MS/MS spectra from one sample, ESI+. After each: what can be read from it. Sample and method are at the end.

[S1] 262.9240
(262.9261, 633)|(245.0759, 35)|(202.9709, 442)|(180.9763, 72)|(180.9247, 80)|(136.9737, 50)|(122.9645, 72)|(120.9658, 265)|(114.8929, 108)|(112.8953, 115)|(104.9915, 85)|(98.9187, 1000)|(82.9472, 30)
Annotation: Reads as inorganic or metal-containing ion. tR 0.4 min.

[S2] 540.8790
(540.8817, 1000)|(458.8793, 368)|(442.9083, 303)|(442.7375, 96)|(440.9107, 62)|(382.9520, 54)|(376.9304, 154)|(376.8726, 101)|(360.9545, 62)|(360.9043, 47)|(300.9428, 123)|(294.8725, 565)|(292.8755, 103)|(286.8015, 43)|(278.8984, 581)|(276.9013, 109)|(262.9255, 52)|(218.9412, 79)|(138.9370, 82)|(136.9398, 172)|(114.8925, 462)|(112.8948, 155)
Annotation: Reads as inorganic or metal-containing ion. tR 0.4 min.

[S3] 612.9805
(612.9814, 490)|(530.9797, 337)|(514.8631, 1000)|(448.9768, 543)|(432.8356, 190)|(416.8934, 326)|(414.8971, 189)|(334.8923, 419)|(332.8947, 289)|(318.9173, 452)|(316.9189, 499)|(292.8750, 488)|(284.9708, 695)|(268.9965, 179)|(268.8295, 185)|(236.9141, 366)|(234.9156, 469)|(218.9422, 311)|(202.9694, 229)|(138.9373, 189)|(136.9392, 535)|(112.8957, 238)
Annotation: Reads as inorganic or metal-containing ion. tR 0.4 min.

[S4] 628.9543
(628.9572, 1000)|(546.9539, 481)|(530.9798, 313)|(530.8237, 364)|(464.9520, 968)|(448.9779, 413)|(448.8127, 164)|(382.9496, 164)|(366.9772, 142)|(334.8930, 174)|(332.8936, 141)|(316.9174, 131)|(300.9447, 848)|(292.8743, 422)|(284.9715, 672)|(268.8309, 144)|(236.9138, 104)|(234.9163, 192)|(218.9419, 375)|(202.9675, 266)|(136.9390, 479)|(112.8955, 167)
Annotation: Reads as inorganic or metal-containing ion. tR 0.4 min.

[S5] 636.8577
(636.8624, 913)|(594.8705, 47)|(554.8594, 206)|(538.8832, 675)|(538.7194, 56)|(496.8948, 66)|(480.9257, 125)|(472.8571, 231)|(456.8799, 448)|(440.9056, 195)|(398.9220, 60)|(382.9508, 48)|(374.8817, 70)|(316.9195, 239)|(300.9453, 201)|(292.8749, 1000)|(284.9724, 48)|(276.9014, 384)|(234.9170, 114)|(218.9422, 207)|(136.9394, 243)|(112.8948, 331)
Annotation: Reads as inorganic or metal-containing ion. tR 0.4 min.

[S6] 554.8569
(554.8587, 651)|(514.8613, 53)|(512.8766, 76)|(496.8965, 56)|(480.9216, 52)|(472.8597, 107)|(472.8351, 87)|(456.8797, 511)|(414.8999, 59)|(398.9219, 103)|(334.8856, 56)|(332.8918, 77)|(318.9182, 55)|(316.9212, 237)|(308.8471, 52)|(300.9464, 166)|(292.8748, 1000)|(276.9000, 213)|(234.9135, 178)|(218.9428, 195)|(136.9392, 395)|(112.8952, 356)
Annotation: Reads as inorganic or metal-containing ion. tR 0.5 min.

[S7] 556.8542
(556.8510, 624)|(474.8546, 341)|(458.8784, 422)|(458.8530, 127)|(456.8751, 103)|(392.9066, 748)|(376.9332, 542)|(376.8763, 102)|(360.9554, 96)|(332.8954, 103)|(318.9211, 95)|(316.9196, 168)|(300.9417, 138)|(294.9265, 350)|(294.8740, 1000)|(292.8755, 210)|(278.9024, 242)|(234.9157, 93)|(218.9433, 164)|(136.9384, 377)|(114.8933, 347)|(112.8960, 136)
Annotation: Reads as inorganic or metal-containing ion. tR 0.5 min.

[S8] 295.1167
(295.1183, 457) "C15H19O6+ (precursor)"|(278.1853, 94)|(277.2123, 129)|(222.1176, 42)|(221.1097, 84)|(165.0576, 36)|(161.0939, 72)|(133.0638, 1000) "C9H9O+"|(117.0714, 46)|(105.0677, 101)|(97.0309, 111)
Annotation: Ion formula probably C15H19O6+. The call may need more than this one scan. tR 0.7 min.
Structure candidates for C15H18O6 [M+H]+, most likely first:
COc1cc(O)c2c(c1)C1CC(O)C(O)CC1(C)OC2=O (0.18)
other (0.82)

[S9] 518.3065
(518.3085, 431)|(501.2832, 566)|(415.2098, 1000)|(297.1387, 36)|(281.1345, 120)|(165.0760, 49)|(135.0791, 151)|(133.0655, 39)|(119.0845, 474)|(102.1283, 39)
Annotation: By mass alone: 119.0845 C9H11+. tR 0.9 min.

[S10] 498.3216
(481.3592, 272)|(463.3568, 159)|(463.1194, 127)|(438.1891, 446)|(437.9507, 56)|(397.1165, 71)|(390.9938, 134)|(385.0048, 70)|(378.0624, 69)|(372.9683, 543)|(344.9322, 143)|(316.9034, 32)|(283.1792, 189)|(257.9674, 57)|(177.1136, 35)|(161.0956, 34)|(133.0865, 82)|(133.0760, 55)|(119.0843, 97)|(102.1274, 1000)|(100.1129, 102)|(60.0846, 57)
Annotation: By mass alone: 133.0865 C6H13O3+, 102.1274 C6H16N+, 100.1129 C6H14N+. tR 1.0 min.

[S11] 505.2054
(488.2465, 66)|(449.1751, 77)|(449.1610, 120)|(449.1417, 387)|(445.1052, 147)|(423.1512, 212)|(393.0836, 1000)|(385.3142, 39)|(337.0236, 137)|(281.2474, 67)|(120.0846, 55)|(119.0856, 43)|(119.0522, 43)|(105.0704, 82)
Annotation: Ranked ion formulas (unconfirmed): C30H34ClN2OS+ (score 0.09, explains 61%). Mass differences fit C4H8 to 449.1417. By mass alone: 105.0704 C8H9+. tR 1.0 min.

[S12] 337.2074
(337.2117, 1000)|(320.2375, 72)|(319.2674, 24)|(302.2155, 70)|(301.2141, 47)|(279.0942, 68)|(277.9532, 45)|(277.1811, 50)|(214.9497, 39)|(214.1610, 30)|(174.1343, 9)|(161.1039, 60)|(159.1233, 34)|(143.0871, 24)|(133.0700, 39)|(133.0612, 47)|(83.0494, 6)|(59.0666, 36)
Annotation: By mass alone: 159.1233 C6H15N4O+, 83.0494 C5H7O+. tR 1.0 min.

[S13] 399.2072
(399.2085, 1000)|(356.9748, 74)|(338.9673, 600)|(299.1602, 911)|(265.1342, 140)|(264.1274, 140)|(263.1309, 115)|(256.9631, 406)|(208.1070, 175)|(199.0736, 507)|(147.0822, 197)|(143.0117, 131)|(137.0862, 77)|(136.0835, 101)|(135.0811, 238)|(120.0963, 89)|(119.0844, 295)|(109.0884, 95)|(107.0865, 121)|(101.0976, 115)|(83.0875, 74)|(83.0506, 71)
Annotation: By mass alone: 135.0811 C9H11O+. tR 1.2 min.

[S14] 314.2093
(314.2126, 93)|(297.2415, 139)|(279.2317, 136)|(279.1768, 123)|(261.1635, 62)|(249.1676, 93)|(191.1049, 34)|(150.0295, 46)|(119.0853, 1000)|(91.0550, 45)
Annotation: Ranked ion formulas (unconfirmed): C20H28NO2+ (score 0.42, explains 39%). By mass alone: 119.0853 C9H11+. tR 1.3 min.

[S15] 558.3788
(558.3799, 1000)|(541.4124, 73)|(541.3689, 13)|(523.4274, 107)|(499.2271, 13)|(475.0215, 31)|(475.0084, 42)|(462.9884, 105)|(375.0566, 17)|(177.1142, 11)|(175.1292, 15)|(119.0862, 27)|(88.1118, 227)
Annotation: By mass alone: 119.0862 C9H11+, 88.1118 C5H14N+. tR 1.4 min.

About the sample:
Sample origin: Homo sapiens
Study design: Lipidomics of retinal exudates in Coats disease, comparing subretinal fluid and cyst/blood-derived material with plasma from patients and a control. Pooled plasma, lipid standards and experiment pools serve as quality and reference samples.
Run details: clinical group: control; material: subretinal fluid
Title: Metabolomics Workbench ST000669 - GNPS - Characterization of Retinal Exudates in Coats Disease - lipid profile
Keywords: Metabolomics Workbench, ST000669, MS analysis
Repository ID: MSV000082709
